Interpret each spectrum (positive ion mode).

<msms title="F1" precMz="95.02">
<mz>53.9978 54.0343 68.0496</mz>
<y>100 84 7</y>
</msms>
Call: Unassigned. tR 0.2 min.

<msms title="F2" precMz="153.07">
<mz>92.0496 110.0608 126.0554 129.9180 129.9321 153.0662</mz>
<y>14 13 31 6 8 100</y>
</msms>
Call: Unassigned. tR 1.8 min.

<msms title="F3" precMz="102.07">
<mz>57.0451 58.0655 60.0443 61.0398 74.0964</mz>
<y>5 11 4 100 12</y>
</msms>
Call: No annotation. tR 2.0 min.

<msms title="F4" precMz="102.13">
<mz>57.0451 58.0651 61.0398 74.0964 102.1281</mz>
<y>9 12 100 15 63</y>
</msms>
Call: No confident match or formula. tR 2.3 min.

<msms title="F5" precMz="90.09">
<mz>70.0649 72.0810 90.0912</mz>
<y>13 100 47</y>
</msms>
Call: Small ions: 72.0810 C4H10N+. tR 2.5 min.

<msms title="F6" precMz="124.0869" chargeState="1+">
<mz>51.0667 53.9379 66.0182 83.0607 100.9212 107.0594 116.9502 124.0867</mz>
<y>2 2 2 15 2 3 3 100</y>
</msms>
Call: Small ions: 83.0607 C4H7N2+. tR 3.0 min.

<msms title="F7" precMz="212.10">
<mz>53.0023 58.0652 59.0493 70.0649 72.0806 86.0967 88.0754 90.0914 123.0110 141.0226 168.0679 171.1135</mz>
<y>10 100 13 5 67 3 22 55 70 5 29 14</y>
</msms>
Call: Small ions: 90.0914 C4H12NO+, 88.0754 C4H10NO+, 72.0806 C4H10N+, 59.0493 C3H7O+, 58.0652 C3H8N+. tR 3.1 min.

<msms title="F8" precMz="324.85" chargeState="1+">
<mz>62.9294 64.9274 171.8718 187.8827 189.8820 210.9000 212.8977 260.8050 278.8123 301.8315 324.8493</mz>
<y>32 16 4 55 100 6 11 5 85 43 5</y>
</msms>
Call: Likely inorganic or metal-containing ion. Estimated probability 0.80. tR 3.2 min.

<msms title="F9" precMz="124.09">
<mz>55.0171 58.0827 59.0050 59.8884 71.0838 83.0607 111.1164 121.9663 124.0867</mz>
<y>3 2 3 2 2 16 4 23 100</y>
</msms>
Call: Unknown. tR 3.3 min.

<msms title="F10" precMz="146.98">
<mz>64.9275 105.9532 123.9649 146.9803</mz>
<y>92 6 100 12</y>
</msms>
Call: Likely inorganic or metal-containing ion. Estimated probability 0.80. tR 3.4 min.

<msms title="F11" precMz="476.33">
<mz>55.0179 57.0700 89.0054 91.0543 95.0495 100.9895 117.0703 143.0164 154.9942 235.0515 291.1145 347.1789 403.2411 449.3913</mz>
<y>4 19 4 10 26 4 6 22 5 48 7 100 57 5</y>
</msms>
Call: Small ions: 117.0703 C9H9+, 95.0495 C6H7O+, 91.0543 C7H7+, 57.0700 C4H9+. tR 3.4 min.

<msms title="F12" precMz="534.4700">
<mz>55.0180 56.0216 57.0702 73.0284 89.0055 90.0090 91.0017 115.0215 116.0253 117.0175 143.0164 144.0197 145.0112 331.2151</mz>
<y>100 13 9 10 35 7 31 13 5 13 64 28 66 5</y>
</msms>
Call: Small ions: 73.0284 C3H5O2+, 57.0702 C4H9+, 55.0180 C3H3O+. tR 3.4 min.

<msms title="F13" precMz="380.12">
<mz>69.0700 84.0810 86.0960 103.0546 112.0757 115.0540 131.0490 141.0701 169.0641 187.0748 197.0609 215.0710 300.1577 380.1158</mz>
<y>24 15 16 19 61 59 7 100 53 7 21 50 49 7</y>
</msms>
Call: Small ions: 141.0701 C11H9+, 115.0540 C9H7+, 112.0757 C6H10NO+, 103.0546 C8H7+, 86.0960 C5H12N+, 84.0810 C5H10N+, 69.0700 C5H9+. Commonly read as 86.0960 (leucine or isoleucine immonium), though other structures fit. tR 3.5 min.

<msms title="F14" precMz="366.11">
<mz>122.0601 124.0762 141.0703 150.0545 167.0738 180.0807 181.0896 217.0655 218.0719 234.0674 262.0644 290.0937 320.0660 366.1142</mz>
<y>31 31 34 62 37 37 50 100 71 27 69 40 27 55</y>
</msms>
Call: Reads as calcium adduct ion (CaC15H22N2O6+). Estimated probability 0.50. tR 3.5 min.

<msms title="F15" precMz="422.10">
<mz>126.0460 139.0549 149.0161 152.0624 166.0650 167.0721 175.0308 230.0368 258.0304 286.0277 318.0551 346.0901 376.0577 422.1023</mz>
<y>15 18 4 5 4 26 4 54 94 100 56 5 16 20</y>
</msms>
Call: Not annotated. tR 3.5 min.

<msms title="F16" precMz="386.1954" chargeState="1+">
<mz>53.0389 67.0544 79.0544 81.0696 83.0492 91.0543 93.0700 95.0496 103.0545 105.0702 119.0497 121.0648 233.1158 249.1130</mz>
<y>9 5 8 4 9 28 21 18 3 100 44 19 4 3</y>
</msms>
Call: Small ions: 121.0648 C8H9O+, 105.0702 C8H9+, 95.0496 C6H7O+, 93.0700 C7H9+, 91.0543 C7H7+, 83.0492 C5H7O+, 79.0544 C6H7+, 67.0544 C5H7+, 53.0389 C4H5+. Commonly read as 91.0543 (benzyl or tropylium), though other structures fit. tR 3.5 min.

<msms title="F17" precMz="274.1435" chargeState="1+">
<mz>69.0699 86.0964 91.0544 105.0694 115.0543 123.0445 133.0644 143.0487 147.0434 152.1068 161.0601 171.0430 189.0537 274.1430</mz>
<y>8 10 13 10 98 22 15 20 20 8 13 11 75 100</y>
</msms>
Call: Small ions: 152.1068 C9H14NO+, 143.0487 C10H7O+, 133.0644 C9H9O+, 123.0445 C7H7O2+, 115.0543 C9H7+, 105.0694 C8H9+, 91.0544 C7H7+, 86.0964 C5H12N+, 69.0699 C5H9+. tR 3.6 min.

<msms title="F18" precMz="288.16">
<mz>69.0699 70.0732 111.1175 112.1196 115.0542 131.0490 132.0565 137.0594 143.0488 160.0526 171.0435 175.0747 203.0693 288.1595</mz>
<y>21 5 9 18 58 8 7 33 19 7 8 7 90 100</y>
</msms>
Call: Small ions: 143.0488 C10H7O+, 115.0542 C9H7+, 69.0699 C5H9+. tR 3.6 min.

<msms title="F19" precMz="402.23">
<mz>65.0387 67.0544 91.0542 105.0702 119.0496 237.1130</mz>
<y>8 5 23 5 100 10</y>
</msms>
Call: Small ions: 91.0542 C7H7+, 65.0387 C5H5+. Commonly read as 91.0542 (benzyl or tropylium), though other structures fit. tR 3.6 min.

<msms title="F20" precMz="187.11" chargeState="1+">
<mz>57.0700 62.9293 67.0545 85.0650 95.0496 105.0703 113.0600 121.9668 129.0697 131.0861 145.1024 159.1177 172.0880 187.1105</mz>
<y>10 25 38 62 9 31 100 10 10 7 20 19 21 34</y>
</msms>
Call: Small ions: 131.0861 C10H11+, 129.0697 C10H9+, 113.0600 C6H9O2+, 105.0703 C8H9+, 95.0496 C6H7O+, 85.0650 C5H9O+, 67.0545 C5H7+, 57.0700 C4H9+. tR 3.6 min.

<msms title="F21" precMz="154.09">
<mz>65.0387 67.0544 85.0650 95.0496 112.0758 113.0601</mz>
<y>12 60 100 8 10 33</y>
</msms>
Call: No confident match or formula. tR 3.6 min.

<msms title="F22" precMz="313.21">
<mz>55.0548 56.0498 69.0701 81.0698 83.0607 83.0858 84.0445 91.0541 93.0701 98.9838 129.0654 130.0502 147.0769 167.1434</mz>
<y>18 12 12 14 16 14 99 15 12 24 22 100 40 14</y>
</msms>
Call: Small ions: 147.0769 C5H11N2O3+, 129.0654 C5H9N2O2+, 93.0701 C7H9+, 91.0541 C7H7+, 84.0445 C4H6NO+, 83.0858 C6H11+, 83.0607 C4H7N2+, 81.0698 C6H9+, 69.0701 C5H9+, 56.0498 C3H6N+, 55.0548 C4H7+. Commonly read as 84.0445 (glutamate or glutamine fragment), though other structures fit. tR 3.7 min.

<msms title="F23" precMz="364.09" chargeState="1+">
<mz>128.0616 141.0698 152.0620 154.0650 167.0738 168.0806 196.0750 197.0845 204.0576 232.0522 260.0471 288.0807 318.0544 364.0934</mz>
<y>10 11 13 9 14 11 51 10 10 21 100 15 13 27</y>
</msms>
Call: Small ions: 141.0698 C11H9+. tR 3.7 min.

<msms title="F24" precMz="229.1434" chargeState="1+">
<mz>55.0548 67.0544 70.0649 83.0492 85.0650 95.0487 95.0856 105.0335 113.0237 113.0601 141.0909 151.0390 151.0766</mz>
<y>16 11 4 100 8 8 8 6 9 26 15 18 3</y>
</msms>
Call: Small ions: 141.0909 C8H13O2+, 113.0601 C6H9O2+, 113.0237 C5H5O3+, 95.0856 C7H11+, 95.0487 C6H7O+, 85.0650 C5H9O+, 83.0492 C5H7O+, 67.0544 C5H7+, 55.0548 C4H7+. tR 3.7 min.

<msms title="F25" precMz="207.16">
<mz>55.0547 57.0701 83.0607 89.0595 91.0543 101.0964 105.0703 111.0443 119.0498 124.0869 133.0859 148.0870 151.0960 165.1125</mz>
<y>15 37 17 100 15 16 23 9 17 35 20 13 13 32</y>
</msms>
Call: Small ions: 165.1125 C7H17O4+, 148.0870 C8H10N3+, 133.0859 C6H13O3+, 124.0869 C6H10N3+, 101.0964 C6H13O+, 89.0595 C4H9O2+, 83.0607 C4H7N2+, 57.0701 C4H9+. Commonly read as 133.0859 (polyethylene glycol unit), 89.0595 (polyethylene glycol unit), though other structures fit. tR 3.7 min.

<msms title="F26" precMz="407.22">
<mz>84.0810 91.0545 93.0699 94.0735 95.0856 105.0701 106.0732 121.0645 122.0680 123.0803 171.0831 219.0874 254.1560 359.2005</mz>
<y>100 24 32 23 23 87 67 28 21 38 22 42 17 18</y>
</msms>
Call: Small ions: 123.0803 C8H11O+, 121.0645 C8H9O+, 105.0701 C8H9+, 95.0856 C7H11+, 93.0699 C7H9+, 91.0545 C7H7+, 84.0810 C5H10N+. Commonly read as 91.0545 (benzyl or tropylium), 84.0810 (lysine or pipecolate immonium), though other structures fit. tR 3.7 min.

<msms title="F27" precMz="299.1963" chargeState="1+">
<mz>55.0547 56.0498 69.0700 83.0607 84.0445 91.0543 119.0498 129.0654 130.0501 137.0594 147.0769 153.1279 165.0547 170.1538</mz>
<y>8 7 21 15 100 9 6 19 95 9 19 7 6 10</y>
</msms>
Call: Small ions: 170.1538 C10H20NO+, 153.1279 C10H17O+, 147.0769 C5H11N2O3+, 130.0501 C5H8NO3+, 129.0654 C5H9N2O2+, 91.0543 C7H7+, 84.0445 C4H6NO+, 83.0607 C4H7N2+, 69.0700 C5H9+, 56.0498 C3H6N+, 55.0547 C4H7+. Commonly read as 84.0445 (glutamate or glutamine fragment), though other structures fit. tR 3.7 min.

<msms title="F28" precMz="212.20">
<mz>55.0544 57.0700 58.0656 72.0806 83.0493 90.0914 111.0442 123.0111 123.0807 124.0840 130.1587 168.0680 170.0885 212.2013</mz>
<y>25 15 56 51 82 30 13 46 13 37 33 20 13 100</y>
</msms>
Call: Small ions: 130.1587 C8H20N+, 90.0914 C4H12NO+, 83.0493 C5H7O+, 72.0806 C4H10N+, 58.0656 C3H8N+, 57.0700 C4H9+, 55.0544 C4H7+. tR 3.7 min.

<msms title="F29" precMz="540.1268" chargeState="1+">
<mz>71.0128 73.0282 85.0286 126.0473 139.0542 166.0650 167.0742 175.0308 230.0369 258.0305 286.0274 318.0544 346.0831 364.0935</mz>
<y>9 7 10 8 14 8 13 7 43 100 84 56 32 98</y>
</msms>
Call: Small ions: 85.0286 C4H5O2+, 73.0282 C3H5O2+, 71.0128 C3H3O2+. tR 3.8 min.

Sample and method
Species: Homo sapiens
Instrument: Q Exactive
Preparation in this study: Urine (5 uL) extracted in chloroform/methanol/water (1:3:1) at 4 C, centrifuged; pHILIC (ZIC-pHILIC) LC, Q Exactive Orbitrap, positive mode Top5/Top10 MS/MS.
Extract: chloroform/methanol/water (1:3:1)
Material: urine
Smoking: Smoker
Clinical group: resistant hypertension patients
Method: pHILIC, Q Exactive, positive mode MS/MS
Study: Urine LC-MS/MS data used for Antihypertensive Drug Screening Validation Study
